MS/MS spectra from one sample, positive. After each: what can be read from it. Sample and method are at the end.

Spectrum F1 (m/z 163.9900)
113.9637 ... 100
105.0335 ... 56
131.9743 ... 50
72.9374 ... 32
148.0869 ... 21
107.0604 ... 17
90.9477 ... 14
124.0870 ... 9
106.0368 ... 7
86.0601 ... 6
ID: Likely inorganic or metal-containing ion. It comes off at 7.8 min.

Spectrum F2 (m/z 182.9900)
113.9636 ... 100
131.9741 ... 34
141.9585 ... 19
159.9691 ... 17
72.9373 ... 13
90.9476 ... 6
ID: Likely inorganic or metal-containing ion. It comes off at 7.7 min.

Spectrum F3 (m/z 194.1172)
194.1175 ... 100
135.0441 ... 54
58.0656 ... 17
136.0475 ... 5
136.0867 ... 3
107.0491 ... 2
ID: [M]+ of C11H16NO2; a weak lead is (4-carboxyphenyl)methyl-trimethylazanium, C[N+](C)(C)Cc1ccc(C(=O)O)cc1 or something close to it. It comes off at 7.7 min.
Annotated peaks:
  58.0656 = C3H8N+
  107.0491 = C7H7O+
  135.0441 = C8H7O2+
  194.1175 = C11H16NO2+ precursor
Ranked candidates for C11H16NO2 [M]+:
  (4-carboxyphenyl)methyl-trimethylazanium, C[N+](C)(C)Cc1ccc(C(=O)O)cc1 (34%)
  (3-carboxyphenyl)methyl-trimethylazanium, C[N+](C)(C)Cc1cccc(C(=O)O)c1 (6%)
  something else (60%)

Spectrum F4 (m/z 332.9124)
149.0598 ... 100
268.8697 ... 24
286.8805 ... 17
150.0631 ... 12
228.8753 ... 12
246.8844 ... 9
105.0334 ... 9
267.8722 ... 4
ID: Likely inorganic or metal-containing ion. It comes off at 7.8 min.

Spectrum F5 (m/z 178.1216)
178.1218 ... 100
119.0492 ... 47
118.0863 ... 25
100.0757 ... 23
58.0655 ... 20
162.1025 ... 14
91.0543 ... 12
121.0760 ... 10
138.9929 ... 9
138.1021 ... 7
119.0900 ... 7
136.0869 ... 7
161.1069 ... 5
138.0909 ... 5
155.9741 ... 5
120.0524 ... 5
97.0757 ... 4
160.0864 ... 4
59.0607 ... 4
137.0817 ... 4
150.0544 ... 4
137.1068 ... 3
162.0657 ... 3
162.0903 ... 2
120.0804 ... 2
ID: Best ion formula, uncertain: C11H16NO+. It comes off at 7.7 min.
Annotated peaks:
  58.0655 = C3H8N+
  91.0543 = C7H7+
  100.0757 = C5H10NO+
  119.0492 = C8H7O+
  120.0804 = C8H10N+
  138.0909 = C8H12NO+
  162.0903 = C10H12NO+
  178.1218 = C11H16NO+ precursor

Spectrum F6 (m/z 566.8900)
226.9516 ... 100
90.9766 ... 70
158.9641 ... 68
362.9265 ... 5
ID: Likely inorganic or metal-containing ion. It comes off at 7.7 min.

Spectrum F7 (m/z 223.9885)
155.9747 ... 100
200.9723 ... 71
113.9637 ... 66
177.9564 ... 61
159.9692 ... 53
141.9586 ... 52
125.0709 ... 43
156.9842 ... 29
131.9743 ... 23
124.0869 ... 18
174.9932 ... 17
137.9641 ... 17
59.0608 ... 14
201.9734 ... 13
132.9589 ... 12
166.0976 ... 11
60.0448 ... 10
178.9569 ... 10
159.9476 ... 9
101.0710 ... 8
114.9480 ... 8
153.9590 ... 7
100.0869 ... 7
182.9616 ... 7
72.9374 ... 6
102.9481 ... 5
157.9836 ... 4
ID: Likely inorganic or metal-containing ion. It comes off at 7.7 min.

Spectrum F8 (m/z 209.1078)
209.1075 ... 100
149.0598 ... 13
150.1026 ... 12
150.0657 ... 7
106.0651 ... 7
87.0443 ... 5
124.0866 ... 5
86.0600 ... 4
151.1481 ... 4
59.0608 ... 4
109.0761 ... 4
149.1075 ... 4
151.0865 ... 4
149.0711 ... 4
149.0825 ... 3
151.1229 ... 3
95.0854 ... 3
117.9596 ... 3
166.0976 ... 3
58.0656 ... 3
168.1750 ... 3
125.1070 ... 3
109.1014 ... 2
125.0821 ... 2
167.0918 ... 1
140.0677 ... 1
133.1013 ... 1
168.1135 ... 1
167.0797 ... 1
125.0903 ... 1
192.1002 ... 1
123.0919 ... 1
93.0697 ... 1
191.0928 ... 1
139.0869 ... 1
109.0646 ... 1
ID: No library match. No confident formula. Low-mass fragments fit 109.1014 C8H13+, 95.0854 C7H11+, 93.0697 C7H9+, 86.0600 C4H8NO+, 59.0608 C2H7N2+, 58.0656 C3H8N+. It comes off at 7.7 min.

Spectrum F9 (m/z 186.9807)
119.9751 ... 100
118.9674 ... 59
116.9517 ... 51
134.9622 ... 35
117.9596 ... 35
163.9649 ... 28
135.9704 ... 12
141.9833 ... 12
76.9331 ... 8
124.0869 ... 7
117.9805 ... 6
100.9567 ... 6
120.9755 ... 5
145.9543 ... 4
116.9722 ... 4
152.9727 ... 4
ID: Likely inorganic or metal-containing ion. It comes off at 7.8 min.

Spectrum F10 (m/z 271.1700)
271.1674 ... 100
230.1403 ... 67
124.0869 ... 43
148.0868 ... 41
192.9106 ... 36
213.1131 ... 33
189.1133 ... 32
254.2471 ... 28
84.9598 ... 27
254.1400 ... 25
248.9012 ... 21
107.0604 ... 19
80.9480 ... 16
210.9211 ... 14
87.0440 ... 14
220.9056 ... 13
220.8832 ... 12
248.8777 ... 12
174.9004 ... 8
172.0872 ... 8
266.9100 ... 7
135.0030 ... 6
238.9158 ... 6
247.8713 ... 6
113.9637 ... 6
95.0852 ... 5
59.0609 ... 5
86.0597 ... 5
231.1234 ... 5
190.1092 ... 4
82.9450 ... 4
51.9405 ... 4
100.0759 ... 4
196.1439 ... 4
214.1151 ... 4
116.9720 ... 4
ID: Best ion formula, uncertain: C18H23O2+. This spectrum alone may not be enough to confirm it. Much of the strong signal is not assigned to this ion. It comes off at 7.7 min.

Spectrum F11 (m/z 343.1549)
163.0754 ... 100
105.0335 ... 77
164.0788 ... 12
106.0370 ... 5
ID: [M+H]+ of C20H22O5; best candidate, uncertain: Di(propylene glycol) dibenzoate, CC(COCC(C)OC(=O)c1ccccc1)OC(=O)c1ccccc1. Class: Benzene and substituted derivatives. It comes off at 7.7 min.
Annotated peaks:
  105.0335 = C7H5O+
  163.0754 = C10H11O2+
Ranked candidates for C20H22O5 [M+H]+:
  Di(propylene glycol) dibenzoate, CC(COCC(C)OC(=O)c1ccccc1)OC(=O)c1ccccc1 (61%)
  2-(2-benzoyloxypropoxy)propyl benzoate, CC(COC(=O)c1ccccc1)OCC(C)OC(=O)c1ccccc1 (11%)
  3-(3-benzoyloxypropoxy)propyl benzoate, O=C(OCCCOCCCOC(=O)c1ccccc1)c1ccccc1 (10%)
  2-(1-benzoyloxypropan-2-yloxy)propyl benzoate, CC(COC(=O)c1ccccc1)OC(C)COC(=O)c1ccccc1 (9%)
  something else (9%)

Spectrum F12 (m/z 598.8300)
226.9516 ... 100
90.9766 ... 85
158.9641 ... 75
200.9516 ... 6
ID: Likely inorganic or metal-containing ion. It comes off at 7.7 min.

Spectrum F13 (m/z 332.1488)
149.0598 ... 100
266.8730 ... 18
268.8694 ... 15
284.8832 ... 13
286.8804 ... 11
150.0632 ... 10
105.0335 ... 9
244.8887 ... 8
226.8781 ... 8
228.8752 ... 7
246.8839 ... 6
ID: Best ion formula, uncertain: C18H22NO5+. Another ion of the same compound would help confirm this. It comes off at 7.8 min.
Annotated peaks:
  105.0335 = C7H5O+
  149.0598 = C9H9O2+

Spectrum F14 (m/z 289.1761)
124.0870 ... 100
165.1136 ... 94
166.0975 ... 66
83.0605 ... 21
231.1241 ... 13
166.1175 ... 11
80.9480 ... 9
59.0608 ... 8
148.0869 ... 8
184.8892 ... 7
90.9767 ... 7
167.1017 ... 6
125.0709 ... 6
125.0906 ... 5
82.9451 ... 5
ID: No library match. No confident formula. Low-mass fragments fit 83.0605 C4H7N2+, 59.0608 C2H7N2+. It comes off at 7.7 min.

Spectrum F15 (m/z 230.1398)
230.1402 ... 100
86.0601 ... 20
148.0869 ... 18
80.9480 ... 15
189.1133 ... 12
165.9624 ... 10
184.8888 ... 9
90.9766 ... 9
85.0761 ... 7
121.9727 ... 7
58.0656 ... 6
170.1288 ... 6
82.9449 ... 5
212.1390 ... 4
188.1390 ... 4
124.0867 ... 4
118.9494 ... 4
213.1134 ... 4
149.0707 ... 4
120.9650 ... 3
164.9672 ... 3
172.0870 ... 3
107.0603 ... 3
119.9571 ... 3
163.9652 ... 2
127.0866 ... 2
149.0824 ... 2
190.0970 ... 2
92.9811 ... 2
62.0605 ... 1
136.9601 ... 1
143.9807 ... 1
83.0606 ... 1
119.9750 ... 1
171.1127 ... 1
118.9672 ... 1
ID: Composition C12H16N5+; not identified further. It comes off at 7.7 min.

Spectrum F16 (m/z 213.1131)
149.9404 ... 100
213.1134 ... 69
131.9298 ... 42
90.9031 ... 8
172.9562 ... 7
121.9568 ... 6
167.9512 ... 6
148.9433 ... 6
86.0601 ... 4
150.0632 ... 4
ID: Likely inorganic or metal-containing ion. It comes off at 7.7 min.

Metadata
Organism or sample type: Homo sapiens
Acquired on: Q Exactive
Sample: material: oral cavity swab; extract: ethanol-water (9:1); method: C18 reverse phase, positive ESI, Q Exactive; time: day 7
Tags: SEED, untargeted metabolomics, fecal
Accession: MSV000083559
